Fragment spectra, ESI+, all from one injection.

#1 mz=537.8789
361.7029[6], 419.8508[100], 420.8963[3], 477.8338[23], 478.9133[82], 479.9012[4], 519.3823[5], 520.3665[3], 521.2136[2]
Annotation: Likely inorganic or metal-containing ion. This scan alone may not settle the call. RT = 12.4 min

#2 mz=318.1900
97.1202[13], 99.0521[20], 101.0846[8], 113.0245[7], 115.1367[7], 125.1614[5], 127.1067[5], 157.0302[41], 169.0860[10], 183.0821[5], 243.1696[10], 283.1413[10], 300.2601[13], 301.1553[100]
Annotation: Composition C15H28NO6+; not identified further. This scan alone may not settle the call. Much of the strong signal is not assigned to this ion. RT = 12.9 min

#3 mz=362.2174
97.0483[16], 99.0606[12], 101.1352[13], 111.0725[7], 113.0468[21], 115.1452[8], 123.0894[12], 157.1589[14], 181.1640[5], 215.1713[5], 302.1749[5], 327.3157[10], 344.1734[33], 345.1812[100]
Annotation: Composition C17H32NO7+; not identified further. This scan alone may not settle the call. RT = 12.5 min

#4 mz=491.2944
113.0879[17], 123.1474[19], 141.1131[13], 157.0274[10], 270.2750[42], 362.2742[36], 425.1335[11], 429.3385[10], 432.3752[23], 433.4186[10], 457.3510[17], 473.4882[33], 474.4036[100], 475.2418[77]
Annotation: Low-mass fragments fit 141.1131 C6H13N4+. No formula scored well. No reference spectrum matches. RT = 13.7 min

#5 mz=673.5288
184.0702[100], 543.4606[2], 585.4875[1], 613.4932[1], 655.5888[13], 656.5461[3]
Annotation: Tentative composition C37H74N2O6P+. RT = 14.1 min

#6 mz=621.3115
117.0100[15], 215.1433[5] "C15H19O+", 223.0522[7] "C11H12O3P+", 271.2059[10] "C19H27O+", 279.1151[10] "C15H20O3P+", 335.1776[6] "C19H28O3P+", 363.1727[4] "C20H28O4P+", 377.0916[11] "C15H23O7P2+", 433.1552[6] "C19H31O7P2+", 453.1235[10] "C21H27O7P2+", 509.1859[28] "C25H35O7P2+", 535.2382[6] "C28H41O6P2+ (C5H10O lost)", 565.2482[15] "C29H43O7P2+ (C4H8 lost)", 621.3105[100] "C33H51O7P2+ (precursor)"
Annotation: Tentatively CC(C)(C)c1ccc(OP2OCC3(CO2)COP(=O)(Oc2ccc(C(C)(C)C)cc2C(C)(C)C)OC3)c(C(C)(C)C)c1 (C33H50O7P2, [M+H]+). RT = 13.2 min.
Chance of each structure for C33H50O7P2 [M+H]+: CC(C)(C)c1ccc(OP2OCC3(CO2)COP(=O)(Oc2ccc(C(C)(C)C)cc2C(C)(C)C)OC3)c(C(C)(C)C)c1, p=0.55; other, p=0.45

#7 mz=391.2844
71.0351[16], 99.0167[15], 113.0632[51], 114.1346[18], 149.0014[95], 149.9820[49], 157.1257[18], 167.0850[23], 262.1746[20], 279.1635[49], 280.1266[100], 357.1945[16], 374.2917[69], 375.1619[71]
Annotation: Tentative composition C24H39O4+. Much of the strong signal is not assigned to this ion. RT = 13.9 min

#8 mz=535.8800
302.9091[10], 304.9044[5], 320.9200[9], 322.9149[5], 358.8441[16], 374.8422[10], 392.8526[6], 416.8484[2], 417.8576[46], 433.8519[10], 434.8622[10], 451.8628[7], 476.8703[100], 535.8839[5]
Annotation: Likely inorganic or metal-containing ion. RT = 12.8 min

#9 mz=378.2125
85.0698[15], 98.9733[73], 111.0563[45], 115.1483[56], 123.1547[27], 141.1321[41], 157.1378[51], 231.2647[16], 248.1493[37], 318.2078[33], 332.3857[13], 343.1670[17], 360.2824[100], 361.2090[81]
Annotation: Tentative composition C17H32NO8+. This scan alone may not settle the call. RT = 13.6 min

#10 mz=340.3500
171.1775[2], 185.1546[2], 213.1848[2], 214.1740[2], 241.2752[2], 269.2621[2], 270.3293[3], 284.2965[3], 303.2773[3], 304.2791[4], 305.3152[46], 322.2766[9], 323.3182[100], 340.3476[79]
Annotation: A weak lead: FA 22:1 amide, C22H43NO, [M+H]+. What was isolated is the M+2 isotope of that ion. RT = 14.1 min

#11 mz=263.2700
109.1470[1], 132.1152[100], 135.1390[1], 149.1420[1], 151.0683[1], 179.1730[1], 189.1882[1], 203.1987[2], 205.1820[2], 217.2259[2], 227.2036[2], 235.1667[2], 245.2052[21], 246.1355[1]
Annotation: Tentative composition C14H35N2O2+. This scan alone may not settle the call. RT = 12.5 min

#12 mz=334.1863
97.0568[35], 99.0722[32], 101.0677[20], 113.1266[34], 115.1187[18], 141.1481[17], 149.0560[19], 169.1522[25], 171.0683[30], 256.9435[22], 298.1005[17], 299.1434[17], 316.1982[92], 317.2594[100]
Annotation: No formula scored well. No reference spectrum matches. RT = 13.3 min

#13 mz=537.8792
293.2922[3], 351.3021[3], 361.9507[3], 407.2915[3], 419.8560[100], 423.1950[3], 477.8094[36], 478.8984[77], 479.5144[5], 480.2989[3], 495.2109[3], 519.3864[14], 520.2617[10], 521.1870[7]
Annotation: Tentative composition C21H10BrKNO5S2+. This scan alone may not settle the call. RT = 13.1 min

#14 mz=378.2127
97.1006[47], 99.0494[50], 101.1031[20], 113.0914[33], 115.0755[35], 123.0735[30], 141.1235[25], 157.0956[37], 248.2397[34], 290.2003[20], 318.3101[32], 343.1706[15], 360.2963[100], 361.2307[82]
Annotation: Tentative composition C17H32NO8+. This scan alone may not settle the call. RT = 13.2 min

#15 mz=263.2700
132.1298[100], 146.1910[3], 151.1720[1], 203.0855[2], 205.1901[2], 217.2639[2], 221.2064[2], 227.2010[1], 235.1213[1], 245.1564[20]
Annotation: Tentative composition C14H35N2O2+. This scan alone may not settle the call. Much of the strong signal is not assigned to this ion. RT = 13.6 min

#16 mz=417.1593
117.0100[4], 147.0208[6] "C5H8O3P+", 147.1172[9] "C11H15+", 165.0314[5], 189.1642[2] "C14H21+", 210.9925[2] "C5H9O5P2+", 215.1431[3] "C15H19O+", 223.0521[3] "C11H12O3P+", 229.0030[15] "C5H11O6P2+", 279.1154[3] "C15H20O3P+", 305.0345[5] "C11H15O6P2+", 358.8449[3], 361.0969[12] "C15H23O6P2+ (C4H8 lost)", 417.1595[100] "C19H31O6P2+ (precursor)"
Annotation: Likely formula C19H30O6P2 ([M+H]+, ion C19H31O6P2+). RT = 12.8 min.
Chance of each structure for C19H30O6P2 [M+H]+: CC(C)(C)c1ccc(OP2OCC3(COP(O)OC3)CO2)c(C(C)(C)C)c1, p=0.51; other, p=0.49

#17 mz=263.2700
104.9922[10], 121.1013[2], 123.0805[2], 132.1384[100] "C7H18NO+", 137.0963[2], 146.1541[3], 203.1067[2], 217.1229[2], 217.1596[2], 227.1435[2], 245.1178[4], 245.1537[7], 245.1898[2], 245.2271[5]
Annotation: Tentative composition C14H35N2O2+. RT = 13.2 min

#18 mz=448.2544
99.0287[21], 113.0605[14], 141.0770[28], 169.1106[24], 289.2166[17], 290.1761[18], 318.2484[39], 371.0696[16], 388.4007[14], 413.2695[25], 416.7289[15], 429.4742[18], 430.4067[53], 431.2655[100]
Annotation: Low-mass fragments fit 141.0770 C5H9N4O+, 113.0605 C6H9O2+. No formula scored well. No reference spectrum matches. RT = 13.8 min

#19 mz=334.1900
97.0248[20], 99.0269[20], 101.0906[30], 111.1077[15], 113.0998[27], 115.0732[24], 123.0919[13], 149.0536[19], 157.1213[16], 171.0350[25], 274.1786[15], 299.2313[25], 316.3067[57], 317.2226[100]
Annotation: Low-mass fragments fit 123.0919 C7H11N2+. No formula scored well. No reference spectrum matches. RT = 12.5 min

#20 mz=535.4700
95.0854[10] "C7H11+", 97.1011[6] "C7H13+", 109.1013[11] "C8H13+", 111.1169[3] "C8H15+", 121.1013[8] "C9H13+", 123.1170[5] "C9H15+", 135.1171[7] "C10H15+", 149.1326[2] "C11H17+", 191.1799[6] "C14H23+", 209.1904[12] "C14H25O+", 253.2533[6] "C17H33O+", 417.8579[3], 476.8707[8], 535.4725[100] "C34H63O4+ (precursor)"
Annotation: Tentative composition C34H63O4+. RT = 13.7 min

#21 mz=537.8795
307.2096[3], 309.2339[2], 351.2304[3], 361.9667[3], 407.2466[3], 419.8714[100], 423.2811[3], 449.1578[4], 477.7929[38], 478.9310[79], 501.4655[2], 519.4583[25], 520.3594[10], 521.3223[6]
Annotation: Likely inorganic or metal-containing ion. This scan alone may not settle the call. RT = 13.5 min

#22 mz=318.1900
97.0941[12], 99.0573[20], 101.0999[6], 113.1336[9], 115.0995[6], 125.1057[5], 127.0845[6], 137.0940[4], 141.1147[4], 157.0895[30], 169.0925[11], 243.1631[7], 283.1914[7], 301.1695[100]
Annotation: Composition C15H28NO6+; not identified further. This scan alone may not settle the call. Much of the strong signal is not assigned to this ion. RT = 13.8 min

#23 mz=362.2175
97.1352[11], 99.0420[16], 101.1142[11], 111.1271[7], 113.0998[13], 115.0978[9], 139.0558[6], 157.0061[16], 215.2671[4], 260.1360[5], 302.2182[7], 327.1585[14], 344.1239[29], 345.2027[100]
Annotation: Composition C17H32NO7+; not identified further. This scan alone may not settle the call. RT = 13.5 min

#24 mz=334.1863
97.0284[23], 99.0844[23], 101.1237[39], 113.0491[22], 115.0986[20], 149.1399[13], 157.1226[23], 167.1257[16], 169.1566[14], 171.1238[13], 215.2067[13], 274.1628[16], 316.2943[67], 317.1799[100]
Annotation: Low-mass fragments fit 171.1238 C7H15N4O+, 157.1226 C9H17O2+, 149.1399 C5H17N4O+, 97.0284 C5H5O2+. No formula scored well. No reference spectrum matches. RT = 12.9 min

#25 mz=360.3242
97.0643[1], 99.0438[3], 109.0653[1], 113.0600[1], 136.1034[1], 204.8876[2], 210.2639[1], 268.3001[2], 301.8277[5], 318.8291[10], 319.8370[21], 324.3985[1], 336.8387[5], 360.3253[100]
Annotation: Composition C22H43NNaO+; not identified further. This ion alone may not settle the call. RT = 14.1 min

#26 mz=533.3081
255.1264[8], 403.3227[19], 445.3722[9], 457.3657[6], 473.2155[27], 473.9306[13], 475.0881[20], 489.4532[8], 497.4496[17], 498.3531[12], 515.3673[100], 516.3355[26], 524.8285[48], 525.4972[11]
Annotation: Tentative composition C28H46NaO8+. This scan alone may not settle the call. RT = 13.0 min

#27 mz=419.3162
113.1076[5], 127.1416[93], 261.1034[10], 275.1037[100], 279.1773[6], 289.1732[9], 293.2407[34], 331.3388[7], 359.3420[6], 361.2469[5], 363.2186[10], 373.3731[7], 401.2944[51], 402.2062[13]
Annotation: Tentative composition C26H43O4+. This scan alone may not settle the call. Much of the strong signal is not assigned to this ion. RT = 13.3 min

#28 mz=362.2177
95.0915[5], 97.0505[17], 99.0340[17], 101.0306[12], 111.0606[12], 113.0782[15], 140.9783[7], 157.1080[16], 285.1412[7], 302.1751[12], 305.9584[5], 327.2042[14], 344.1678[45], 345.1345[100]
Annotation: Composition C17H32NO7+; not identified further. This scan alone may not settle the call. RT = 12.9 min

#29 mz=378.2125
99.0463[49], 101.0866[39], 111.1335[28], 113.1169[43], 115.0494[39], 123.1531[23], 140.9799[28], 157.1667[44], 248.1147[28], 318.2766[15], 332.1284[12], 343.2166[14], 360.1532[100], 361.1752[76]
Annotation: Tentative composition C17H32NO8+. This scan alone may not settle the call. RT = 12.7 min

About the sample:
MS platform: LTQ Velos ETD
Run type: pooled QC
Method: LC-MS/MS lipidomics positive mode
Data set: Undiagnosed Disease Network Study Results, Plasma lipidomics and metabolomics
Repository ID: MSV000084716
